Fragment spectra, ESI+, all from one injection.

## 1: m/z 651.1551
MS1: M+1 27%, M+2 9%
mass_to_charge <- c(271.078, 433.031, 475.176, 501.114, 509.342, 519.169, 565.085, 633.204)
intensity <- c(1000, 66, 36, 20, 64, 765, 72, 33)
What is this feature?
The ion is C29H31O17+. A better scan would help confirm this. It comes off at 84.2 min. CE 35.

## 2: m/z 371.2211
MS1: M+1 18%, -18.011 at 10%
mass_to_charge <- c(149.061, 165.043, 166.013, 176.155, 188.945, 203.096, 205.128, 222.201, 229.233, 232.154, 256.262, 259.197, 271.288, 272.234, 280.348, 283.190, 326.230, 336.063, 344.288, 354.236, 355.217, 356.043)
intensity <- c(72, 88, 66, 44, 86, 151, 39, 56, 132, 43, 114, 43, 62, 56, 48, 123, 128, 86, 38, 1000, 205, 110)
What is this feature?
The ion is C23H31O4+. A better scan would help confirm this. Some main peaks are unassigned, so the spectrum may be mixed. It comes off at 84.1 min. CE 35.

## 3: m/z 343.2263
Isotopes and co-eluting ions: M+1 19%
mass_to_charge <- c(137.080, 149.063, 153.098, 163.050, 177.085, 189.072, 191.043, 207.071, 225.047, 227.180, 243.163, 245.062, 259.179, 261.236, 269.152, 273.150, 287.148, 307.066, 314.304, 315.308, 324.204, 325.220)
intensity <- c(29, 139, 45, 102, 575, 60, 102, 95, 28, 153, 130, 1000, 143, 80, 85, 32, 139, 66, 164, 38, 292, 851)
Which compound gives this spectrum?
Best ion formula, uncertain: C22H31O3+. Some main peaks are unassigned, so the spectrum may be mixed. It comes off at 84.3 min. CE 35.

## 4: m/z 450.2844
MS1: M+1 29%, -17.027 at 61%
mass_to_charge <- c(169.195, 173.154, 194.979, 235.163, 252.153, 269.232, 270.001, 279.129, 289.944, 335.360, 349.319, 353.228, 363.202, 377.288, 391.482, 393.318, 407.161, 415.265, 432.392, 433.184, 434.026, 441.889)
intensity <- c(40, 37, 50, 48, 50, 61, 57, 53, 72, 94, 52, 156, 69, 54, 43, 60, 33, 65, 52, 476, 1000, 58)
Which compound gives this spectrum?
Best ion formula, uncertain: C25H40NO6+. Another ion of the same compound would help confirm this. Some main peaks are unassigned, so the spectrum may be mixed. It comes off at 84.1 min. CE 35.

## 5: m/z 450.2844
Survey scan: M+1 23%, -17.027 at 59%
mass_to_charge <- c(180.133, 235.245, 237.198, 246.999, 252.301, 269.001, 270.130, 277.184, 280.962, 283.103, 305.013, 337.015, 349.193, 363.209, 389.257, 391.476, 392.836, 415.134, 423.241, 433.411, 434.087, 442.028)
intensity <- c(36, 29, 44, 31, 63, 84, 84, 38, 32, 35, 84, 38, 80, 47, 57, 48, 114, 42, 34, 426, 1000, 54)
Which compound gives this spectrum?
Best ion formula, uncertain: C25H40NO6+. Another ion of the same compound would help confirm this. Some main peaks are unassigned, so the spectrum may be mixed. It comes off at 84.1 min. CE 35.

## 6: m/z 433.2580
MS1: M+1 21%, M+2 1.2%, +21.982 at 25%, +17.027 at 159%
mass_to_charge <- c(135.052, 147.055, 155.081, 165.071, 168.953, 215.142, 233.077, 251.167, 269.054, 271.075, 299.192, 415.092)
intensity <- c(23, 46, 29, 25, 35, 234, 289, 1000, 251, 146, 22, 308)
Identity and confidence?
Best ion formula, uncertain: C25H37O6+. It comes off at 83.9 min. CE 35.

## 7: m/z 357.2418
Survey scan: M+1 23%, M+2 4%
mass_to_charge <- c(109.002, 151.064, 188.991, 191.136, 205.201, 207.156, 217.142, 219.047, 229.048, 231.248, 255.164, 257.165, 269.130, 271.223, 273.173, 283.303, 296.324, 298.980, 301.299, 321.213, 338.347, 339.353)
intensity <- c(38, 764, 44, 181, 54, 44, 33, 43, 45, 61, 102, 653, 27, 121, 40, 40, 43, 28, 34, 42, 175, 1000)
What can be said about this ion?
The ion is C23H33O3+. A better scan would help confirm this. Some main peaks are unassigned, so the spectrum may be mixed. It comes off at 84.2 min. CE 35.

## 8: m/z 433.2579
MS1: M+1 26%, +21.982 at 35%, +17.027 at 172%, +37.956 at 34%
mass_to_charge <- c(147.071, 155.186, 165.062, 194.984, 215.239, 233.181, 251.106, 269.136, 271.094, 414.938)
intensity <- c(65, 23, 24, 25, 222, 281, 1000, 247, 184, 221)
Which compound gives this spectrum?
Best ion formula, uncertain: C25H37O6+. A better scan would help confirm this. Some main peaks are unassigned, so the spectrum may be mixed. It comes off at 84.0 min. CE 35.

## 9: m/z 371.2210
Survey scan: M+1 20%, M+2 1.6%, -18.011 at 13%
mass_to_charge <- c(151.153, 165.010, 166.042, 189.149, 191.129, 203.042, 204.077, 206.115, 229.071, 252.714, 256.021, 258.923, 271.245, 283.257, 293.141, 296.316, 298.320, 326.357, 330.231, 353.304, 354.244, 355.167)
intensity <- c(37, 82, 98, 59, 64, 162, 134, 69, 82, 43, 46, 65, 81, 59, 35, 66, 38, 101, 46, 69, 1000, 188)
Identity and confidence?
The ion is C23H31O4+. A better scan would help confirm this. Some main peaks are unassigned, so the spectrum may be mixed. It comes off at 84.0 min. CE 35.

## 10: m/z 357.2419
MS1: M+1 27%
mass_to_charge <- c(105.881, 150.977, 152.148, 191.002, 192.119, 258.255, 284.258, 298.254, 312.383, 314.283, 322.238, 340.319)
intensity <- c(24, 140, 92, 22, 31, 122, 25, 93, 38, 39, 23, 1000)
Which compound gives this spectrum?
The ion is C23H33O3+. A better scan would help confirm this. Some main peaks are unassigned, so the spectrum may be mixed. It comes off at 84.3 min. CE 35.

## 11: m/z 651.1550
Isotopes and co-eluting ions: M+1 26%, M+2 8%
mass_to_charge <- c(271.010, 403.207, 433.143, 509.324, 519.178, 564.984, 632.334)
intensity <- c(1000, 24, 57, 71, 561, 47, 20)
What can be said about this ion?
The ion is C29H31O17+. A better scan would help confirm this. It comes off at 84.3 min. CE 35.

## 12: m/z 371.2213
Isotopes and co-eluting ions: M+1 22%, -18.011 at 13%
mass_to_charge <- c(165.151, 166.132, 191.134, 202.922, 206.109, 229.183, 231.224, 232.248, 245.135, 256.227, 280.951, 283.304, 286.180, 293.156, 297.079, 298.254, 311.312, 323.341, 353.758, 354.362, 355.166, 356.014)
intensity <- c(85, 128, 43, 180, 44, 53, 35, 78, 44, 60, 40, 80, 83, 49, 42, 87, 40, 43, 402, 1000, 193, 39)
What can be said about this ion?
The ion is C23H31O4+. A better scan would help confirm this. Some main peaks are unassigned, so the spectrum may be mixed. It comes off at 84.0 min. CE 35.

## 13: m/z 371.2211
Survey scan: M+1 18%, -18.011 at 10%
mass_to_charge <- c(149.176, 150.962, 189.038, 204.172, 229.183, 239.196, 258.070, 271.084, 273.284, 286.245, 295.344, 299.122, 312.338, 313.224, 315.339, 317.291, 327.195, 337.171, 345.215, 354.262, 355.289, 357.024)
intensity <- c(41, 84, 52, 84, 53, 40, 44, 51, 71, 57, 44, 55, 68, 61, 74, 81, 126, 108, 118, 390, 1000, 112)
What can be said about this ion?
The ion is C23H31O4+. A better scan would help confirm this. Some main peaks are unassigned, so the spectrum may be mixed. It comes off at 84.1 min. CE 35.

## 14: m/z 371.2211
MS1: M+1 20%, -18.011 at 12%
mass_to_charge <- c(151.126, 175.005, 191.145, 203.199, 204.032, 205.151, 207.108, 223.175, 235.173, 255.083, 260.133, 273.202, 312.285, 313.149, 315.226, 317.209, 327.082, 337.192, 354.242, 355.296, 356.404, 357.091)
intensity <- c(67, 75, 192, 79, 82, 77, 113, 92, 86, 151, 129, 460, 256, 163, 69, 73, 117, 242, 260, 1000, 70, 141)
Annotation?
The ion is C23H31O4+. A better scan would help confirm this. Some main peaks are unassigned, so the spectrum may be mixed. It comes off at 84.0 min. CE 35.

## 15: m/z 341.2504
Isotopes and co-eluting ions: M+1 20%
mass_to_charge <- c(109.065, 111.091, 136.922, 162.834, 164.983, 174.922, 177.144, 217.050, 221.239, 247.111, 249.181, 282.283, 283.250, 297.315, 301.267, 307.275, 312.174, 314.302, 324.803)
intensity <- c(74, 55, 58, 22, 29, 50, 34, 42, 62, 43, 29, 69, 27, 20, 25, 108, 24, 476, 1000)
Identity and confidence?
No annotation. It comes off at 84.0 min. CE 35.

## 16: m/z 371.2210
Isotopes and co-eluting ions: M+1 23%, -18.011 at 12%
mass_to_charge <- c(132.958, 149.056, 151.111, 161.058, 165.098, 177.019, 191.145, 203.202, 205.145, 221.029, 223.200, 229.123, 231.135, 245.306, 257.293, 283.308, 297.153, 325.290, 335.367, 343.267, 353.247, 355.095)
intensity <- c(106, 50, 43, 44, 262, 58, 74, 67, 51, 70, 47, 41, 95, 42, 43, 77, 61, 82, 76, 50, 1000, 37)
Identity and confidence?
The ion is C23H31O4+. A better scan would help confirm this. Some main peaks are unassigned, so the spectrum may be mixed. It comes off at 84.2 min. CE 35.

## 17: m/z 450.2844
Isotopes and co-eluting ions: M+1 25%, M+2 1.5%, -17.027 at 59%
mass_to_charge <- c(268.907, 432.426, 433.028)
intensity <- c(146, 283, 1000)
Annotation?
Best ion formula, uncertain: C25H40NO6+. Another ion of the same compound would help confirm this. Some main peaks are unassigned, so the spectrum may be mixed. It comes off at 84.0 min. CE 35.

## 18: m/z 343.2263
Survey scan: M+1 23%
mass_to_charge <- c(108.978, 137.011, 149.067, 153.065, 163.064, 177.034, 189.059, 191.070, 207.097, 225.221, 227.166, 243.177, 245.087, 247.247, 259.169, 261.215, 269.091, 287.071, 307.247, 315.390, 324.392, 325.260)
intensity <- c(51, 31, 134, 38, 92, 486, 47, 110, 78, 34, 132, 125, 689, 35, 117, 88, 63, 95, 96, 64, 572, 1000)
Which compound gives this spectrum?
Best ion formula, uncertain: C22H31O3+. A better scan would help confirm this. Some main peaks are unassigned, so the spectrum may be mixed. It comes off at 84.3 min. CE 35.

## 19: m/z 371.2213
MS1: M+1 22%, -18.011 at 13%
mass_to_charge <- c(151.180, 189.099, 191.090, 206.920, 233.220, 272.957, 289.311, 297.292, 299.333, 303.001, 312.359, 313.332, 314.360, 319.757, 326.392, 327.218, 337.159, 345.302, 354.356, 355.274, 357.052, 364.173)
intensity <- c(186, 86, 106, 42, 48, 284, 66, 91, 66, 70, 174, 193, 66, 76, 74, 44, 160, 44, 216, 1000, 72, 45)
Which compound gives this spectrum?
The ion is C23H31O4+. A better scan would help confirm this. Some main peaks are unassigned, so the spectrum may be mixed. It comes off at 84.0 min. CE 35.

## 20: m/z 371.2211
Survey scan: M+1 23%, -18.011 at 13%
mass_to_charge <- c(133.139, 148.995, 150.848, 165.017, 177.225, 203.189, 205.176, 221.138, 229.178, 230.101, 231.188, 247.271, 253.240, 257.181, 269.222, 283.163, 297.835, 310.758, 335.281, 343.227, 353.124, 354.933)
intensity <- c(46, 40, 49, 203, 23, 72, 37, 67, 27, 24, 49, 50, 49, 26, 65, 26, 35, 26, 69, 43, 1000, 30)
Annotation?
The ion is C23H31O4+. A better scan would help confirm this. Some main peaks are unassigned, so the spectrum may be mixed. It comes off at 84.2 min. CE 35.

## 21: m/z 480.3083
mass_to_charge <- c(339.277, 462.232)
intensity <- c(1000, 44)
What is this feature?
A weak lead: LPE 18:1, C23H46NO7P, [M+H]+. A better scan would help confirm this. The spectrum may be mixed. It comes off at 84.2 min. CE 35.

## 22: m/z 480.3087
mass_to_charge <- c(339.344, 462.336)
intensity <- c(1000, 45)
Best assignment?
Best ion formula, uncertain: C23H47NO7P+. A better scan would help confirm this. The spectrum may be mixed. It comes off at 84.2 min. CE 35.

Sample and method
Listed for the study as a whole: Petroselinum crispum, blank sample
Acquired on: LTQ-FT (Thermo Fisher Scientific)
Sample metadata: treatment: greenhouse grown, 34S labeled; organism: Petroselinum crispum; tissue: shoot
Data set: LC-MS analysis of parsley
